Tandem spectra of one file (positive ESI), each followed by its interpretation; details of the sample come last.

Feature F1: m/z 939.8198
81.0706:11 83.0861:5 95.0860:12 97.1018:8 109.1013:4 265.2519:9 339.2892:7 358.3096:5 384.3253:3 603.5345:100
Low-mass fragments fit 97.1018 C7H13+, 95.0860 C7H11+, 81.0706 C6H9+. tR 22.9 min.

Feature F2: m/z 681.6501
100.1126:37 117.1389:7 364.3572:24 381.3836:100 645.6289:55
The ion is C42H85N2O4+. tR 22.9 min.

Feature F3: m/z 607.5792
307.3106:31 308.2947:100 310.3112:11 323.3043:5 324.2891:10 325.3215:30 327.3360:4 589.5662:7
C38H75N2O3+; most likely C38H74N2O3 as [M+H]+. No structure assigned. tR 23.0 min.

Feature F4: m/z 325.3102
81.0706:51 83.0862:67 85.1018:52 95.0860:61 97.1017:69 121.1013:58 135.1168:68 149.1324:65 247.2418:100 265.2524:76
Low-mass fragments fit 121.1013 C9H13+, 97.1017 C7H13+, 95.0860 C7H11+, 85.1018 C6H13+, 83.0862 C6H11+, 81.0706 C6H9+. tR 23.0 min.

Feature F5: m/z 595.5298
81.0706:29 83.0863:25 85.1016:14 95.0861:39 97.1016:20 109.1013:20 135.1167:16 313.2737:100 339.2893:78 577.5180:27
The ion is C37H71O5+. tR 23.0 min.

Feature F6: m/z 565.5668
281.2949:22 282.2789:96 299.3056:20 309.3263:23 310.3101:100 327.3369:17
The ion is C36H73N2O2+. tR 23.0 min.

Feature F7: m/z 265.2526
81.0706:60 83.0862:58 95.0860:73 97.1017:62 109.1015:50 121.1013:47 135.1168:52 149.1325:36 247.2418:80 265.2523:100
The ion is C18H33O+. Estimated probability 1.00. tR 23.0 min.
Annotated peaks: 265.2523 = C18H33O+ precursor; 149.1325 = C11H17+; 135.1168 = C10H15+; 121.1013 = C9H13+; 109.1015 = C8H13+; 97.1017 = C7H13+; 95.0860 = C7H11+; 83.0862 = C6H11+; 81.0706 = C6H9+

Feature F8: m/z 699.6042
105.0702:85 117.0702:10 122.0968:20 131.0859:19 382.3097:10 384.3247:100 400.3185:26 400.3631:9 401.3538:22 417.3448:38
Best ion formula, uncertain: C44H79N2O4+. Estimated probability 0.64. tR 23.0 min.
Annotated peaks: 401.3538 = C26H45N2O+; 131.0859 = C10H11+; 122.0968 = C8H12N+; 117.0702 = C9H9+; 105.0702 = C8H9+
Possible structures for C44H78N2O4 [M+H]+ (probability): CCCCCCC(O)CC=CCCCCCCCC(=O)NCc1cccc(CNC(=O)CCCCCCCCCCC(O)CCCCCC)c1 (in silico) 0.15; not listed 0.85

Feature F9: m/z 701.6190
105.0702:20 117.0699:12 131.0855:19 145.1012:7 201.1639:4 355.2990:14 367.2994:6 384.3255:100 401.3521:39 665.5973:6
Best ion formula, uncertain: C44H81N2O4+. Estimated probability 0.67. tR 23.1 min.
Annotated peaks: 145.1012 = C11H13+; 131.0855 = C10H11+; 117.0699 = C9H9+; 105.0702 = C8H9+
Possible structures for C44H80N2O4 [M+H]+ (probability): CCCCCCC(O)CCCCCCCCCCC(=O)NCc1cccc(CNC(=O)CCCCCCCCCCC(O)CCCCCC)c1 0.42; not listed 0.58

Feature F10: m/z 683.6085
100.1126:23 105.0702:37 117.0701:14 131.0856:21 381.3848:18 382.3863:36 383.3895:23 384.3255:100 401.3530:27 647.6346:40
Precursor loses HCl to 647.6346. Low-mass fragments fit 131.0856 C10H11+, 117.0701 C9H9+, 105.0702 C8H9+, 100.1126 C6H14N+. tR 23.1 min.

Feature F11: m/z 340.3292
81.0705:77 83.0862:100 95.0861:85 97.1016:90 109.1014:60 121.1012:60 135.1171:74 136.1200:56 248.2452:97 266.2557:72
A weak lead: FA 18:1 ester of butanol, C22H42O2, [M+H]+. The selected precursor is its M+1 isotope peak. Estimated probability 0.60. tR 23.1 min.

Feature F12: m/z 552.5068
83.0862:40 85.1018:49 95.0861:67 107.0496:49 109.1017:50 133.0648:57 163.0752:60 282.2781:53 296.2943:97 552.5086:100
Low-mass fragments fit 109.1017 C8H13+, 107.0496 C7H7O+, 95.0861 C7H11+, 85.1018 C6H13+, 83.0862 C6H11+. tR 23.1 min.

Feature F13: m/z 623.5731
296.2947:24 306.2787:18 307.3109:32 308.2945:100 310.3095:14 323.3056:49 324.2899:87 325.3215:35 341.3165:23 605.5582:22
C38H75N2O4+; most likely C38H74N2O4 as [M+H]+. No structure assigned. tR 23.1 min.

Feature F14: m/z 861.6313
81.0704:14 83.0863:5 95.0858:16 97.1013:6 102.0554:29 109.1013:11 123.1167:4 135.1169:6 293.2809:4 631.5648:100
Low-mass fragments fit 135.1169 C10H15+, 109.1013 C8H13+, 102.0554 C4H8NO2+, 97.1013 C7H13+, 95.0858 C7H11+, 83.0863 C6H11+, 81.0704 C6H9+. tR 23.1 min.

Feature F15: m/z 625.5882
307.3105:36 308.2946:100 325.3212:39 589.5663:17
The ion is C38H77N2O4+. tR 23.1 min.

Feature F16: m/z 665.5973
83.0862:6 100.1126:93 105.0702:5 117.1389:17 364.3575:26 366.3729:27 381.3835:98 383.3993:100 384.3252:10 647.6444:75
Low-mass fragments fit 117.1389 C6H17N2+, 100.1126 C6H14N+, 83.0862 C6H11+. tR 23.2 min.

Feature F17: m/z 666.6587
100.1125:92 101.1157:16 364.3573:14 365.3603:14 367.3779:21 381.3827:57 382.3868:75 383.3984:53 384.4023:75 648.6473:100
The ion is C42H85N2O3+. The selected precursor is its M+1 isotope peak. tR 23.2 min.

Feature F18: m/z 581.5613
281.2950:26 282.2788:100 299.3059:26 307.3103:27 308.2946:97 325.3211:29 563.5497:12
C36H73N2O3+; most likely C36H72N2O3 as [M+H]+. No structure assigned. tR 23.2 min.

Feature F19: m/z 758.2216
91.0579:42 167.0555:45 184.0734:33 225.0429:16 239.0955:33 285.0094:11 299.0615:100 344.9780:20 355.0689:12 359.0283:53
Reads as siloxane background ion. Estimated probability 0.95. tR 23.2 min.

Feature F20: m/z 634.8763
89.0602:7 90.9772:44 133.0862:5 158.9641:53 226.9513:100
Reads as inorganic or metal-containing ion. Estimated probability 0.80. tR 23.2 min.

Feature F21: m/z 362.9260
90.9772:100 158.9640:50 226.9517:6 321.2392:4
Probably not a sample metabolite as such: salt cluster ion, C5H5O10Na6+. Estimated probability 0.94. tR 23.3 min.

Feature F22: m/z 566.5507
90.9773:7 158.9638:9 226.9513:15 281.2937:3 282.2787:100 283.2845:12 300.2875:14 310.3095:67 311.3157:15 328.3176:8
Best ion formula, uncertain: C36H72NO3+. This spectrum alone may not be enough to confirm it. tR 23.3 min.

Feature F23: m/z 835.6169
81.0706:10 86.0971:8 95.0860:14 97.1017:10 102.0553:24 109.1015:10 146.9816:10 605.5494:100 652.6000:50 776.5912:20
Low-mass fragments fit 109.1015 C8H13+, 102.0553 C4H8NO2+, 97.1017 C7H13+, 95.0860 C7H11+, 86.0971 C5H12N+, 81.0706 C6H9+. tR 23.3 min.

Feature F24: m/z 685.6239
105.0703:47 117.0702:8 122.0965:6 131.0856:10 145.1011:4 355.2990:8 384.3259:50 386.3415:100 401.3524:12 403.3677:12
Best ion formula, uncertain: C44H81N2O3+. tR 23.3 min.

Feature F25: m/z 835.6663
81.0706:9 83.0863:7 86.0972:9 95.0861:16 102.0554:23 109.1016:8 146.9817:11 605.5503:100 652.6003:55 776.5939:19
The ion is C47H93N2NaO6P+. tR 23.3 min.

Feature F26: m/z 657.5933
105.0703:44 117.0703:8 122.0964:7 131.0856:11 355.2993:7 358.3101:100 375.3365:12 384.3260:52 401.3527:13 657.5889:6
Best ion formula, uncertain: C42H77N2O3+. tR 23.3 min.

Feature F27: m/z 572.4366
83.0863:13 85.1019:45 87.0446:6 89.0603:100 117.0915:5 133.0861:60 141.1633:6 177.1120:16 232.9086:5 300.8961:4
Tentatively CCCCCCCCCCOCCOCCOCCOCCOCCOCCOCCOCCOCCO or a related isomer (C28H58O10, [M+NH4]+). Estimated probability 0.52. tR 23.3 min.
Annotated peaks: 177.1120 = C8H17O4+; 141.1633 = C10H21+; 133.0861 = C6H13O3+; 117.0915 = C6H13O2+; 89.0603 = C4H9O2+; 87.0446 = C4H7O2+; 85.1019 = C6H13+; 83.0863 = C6H11+
Possible structures for C28H58O10 [M+NH4]+ (probability): CCCCCCCCCCOCCOCCOCCOCCOCCOCCOCCOCCOCCO 0.32; CC(C)CCCCCCCOCCOCCOCCOCCOCCOCCOCCOCCOCCO 0.04; not listed 0.64

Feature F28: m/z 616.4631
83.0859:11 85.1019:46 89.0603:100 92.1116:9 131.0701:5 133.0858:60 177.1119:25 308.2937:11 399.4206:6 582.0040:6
Tentatively CCCCCCCCCCOCCOCCOCCOCCOCCOCCOCCOCCOCCOCCO or a related isomer (C30H62O11, [M+NH4]+). Class: Organooxygen compounds. Estimated probability 0.52. tR 23.3 min.
Annotated peaks: 399.4206 = C26H55O2+; 177.1119 = C8H17O4+; 133.0858 = C6H13O3+; 131.0701 = C6H11O3+; 89.0603 = C4H9O2+; 85.1019 = C6H13+; 83.0859 = C6H11+
Possible structures for C30H62O11 [M+NH4]+ (probability): CCCCCCCCCCOCCOCCOCCOCCOCCOCCOCCOCCOCCOCCO 0.36; not listed 0.64

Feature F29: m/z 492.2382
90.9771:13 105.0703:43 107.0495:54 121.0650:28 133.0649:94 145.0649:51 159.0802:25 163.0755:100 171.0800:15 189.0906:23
C29H34NO6+; most likely C29H30O6 as [M+NH4]+. No structure assigned. Class: Benzene and substituted derivatives. Estimated probability 0.99. tR 23.4 min.
Annotated peaks: 163.0755 = C10H11O2+; 159.0802 = C11H11O+; 145.0649 = C10H9O+; 133.0649 = C9H9O+; 121.0650 = C8H9O+; 107.0495 = C7H7O+; 105.0703 = C8H9+
Possible structures for C29H30O6 [M+NH4]+ (probability): c1ccc(OCC2CO2)c(Cc2cccc(Cc3ccccc3OCC3CO3)c2OCC2CO2)c1 0.09; CC(c1ccc(OCC2CO2)cc1)(c1ccc(OCC2CO2)cc1)c1ccc(OCC2CO2)cc1 0.06; c1cc(OCC2CO2)ccc1Cc1ccc(Cc2ccc(OCC3CO3)cc2)c(OCC2CO2)c1 0.04; not listed 0.81

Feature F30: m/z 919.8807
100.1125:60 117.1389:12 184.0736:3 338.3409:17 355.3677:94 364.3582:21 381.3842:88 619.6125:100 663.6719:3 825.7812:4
Low-mass fragments fit 117.1389 C6H17N2+, 100.1125 C6H14N+. tR 23.4 min.

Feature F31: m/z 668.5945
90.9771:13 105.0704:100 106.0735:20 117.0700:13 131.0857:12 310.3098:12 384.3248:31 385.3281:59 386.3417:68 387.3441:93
Likely the lipid Cer 42:3;O2 (C42H79NO3, [M+Na]+). Another ion of the same compound would help confirm this. Estimated probability 0.73. tR 23.4 min.
Annotated peaks: 386.3417 = C24H45NNaO+; 384.3248 = C24H43NNaO+; 131.0857 = C10H11+; 117.0700 = C9H9+; 105.0704 = C8H9+

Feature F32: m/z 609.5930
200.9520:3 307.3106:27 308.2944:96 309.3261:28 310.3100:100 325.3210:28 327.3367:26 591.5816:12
The ion is C38H77N2O3+. tR 23.5 min.

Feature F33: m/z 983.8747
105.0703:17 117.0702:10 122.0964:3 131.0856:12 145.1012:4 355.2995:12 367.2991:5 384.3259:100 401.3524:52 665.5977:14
Low-mass fragments fit 131.0856 C10H11+, 117.0702 C9H9+, 105.0703 C8H9+. tR 23.5 min.

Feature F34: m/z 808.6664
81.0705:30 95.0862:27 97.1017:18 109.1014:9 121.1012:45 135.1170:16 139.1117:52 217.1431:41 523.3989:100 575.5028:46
C48H90NO8+; most likely C48H86O8 as [M+NH4]+. No structure assigned. Estimated probability 0.92. tR 23.5 min.
Annotated peaks: 139.1117 = C9H15O+; 135.1170 = C10H15+; 121.1012 = C9H13+; 109.1014 = C8H13+; 97.1017 = C7H13+; 95.0862 = C7H11+; 81.0705 = C6H9+
Possible structures for C48H86O8 [M+NH4]+ (probability): CCCCCCCCC=CCCCCCCC(=O)OCC(COC(=O)CCCCCCCCC(=O)OC)OC(=O)CCCCCCC=CCCCCCCCC (in silico) 0.06; CCCCCCCC=CCCCCCCCC(=O)OCC(COC(=O)CCCCCCCC=CCCCCCCC)OC(=O)CCCCCCCCC(=O)OC (in silico) 0.06; not listed 0.88

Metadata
Species: Homo sapiens
MS platform: Exactive (Thermo Scientific)
Strain: HepG2
Material: hepatoma cells
Treatment: untreated control
Extract: chloroform/methanol
Title: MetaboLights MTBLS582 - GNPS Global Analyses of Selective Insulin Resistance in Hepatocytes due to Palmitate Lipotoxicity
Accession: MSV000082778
